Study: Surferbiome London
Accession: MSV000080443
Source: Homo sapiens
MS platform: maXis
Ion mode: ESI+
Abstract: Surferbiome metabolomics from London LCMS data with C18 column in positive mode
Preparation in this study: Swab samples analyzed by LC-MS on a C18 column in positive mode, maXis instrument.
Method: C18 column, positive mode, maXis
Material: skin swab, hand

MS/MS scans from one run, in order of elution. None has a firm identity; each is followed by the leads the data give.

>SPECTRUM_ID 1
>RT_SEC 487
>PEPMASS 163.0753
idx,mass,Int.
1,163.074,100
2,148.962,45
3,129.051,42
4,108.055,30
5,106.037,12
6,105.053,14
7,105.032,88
Ion formula C10H11O2+; adduct and structure open. A better scan would help confirm this.

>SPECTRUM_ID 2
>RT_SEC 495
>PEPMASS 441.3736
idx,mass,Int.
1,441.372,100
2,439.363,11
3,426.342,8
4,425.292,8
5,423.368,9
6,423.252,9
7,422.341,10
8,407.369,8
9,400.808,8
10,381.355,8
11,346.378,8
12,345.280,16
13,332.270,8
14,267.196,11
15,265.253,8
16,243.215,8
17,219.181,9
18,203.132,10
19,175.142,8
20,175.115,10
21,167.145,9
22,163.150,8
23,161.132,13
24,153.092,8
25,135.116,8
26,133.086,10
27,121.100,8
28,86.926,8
Tentative composition C30H49O2+.

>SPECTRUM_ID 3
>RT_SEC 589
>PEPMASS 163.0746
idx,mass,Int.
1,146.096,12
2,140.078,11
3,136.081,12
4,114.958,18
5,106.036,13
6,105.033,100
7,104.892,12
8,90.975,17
Tentative composition C10H11O2+. A better scan would help confirm this. (p = 0.87).
Peaks: 105.033: C7H5O+ loss of C3H6O
Ranked candidates for C10H10O2 [M+H]+: 0.20 Benzoylacetone, CC(=O)CC(=O)c1ccccc1; 0.12 Allyl benzoate, C=CCOC(=O)c1ccccc1; 0.06 [6-(2-methoxyethenyl)cyclohexa-2,4-dien-1-ylidene]methanone, COC=CC1C=CC=CC1=C=O; 0.62 not listed
